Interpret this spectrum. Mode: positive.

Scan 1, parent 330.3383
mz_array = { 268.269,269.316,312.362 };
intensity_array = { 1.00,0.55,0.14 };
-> Composition C20H44NO2+; not identified further. A better scan would help confirm this. Some main peaks are unassigned, so the spectrum may be mixed. RT = 669 s

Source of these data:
Organism or sample type: Homo sapiens
Instrument: LTQ Orbitrap Velos
Sample metadata: material: cells; time: 48 h; strain: HEK293T
Project: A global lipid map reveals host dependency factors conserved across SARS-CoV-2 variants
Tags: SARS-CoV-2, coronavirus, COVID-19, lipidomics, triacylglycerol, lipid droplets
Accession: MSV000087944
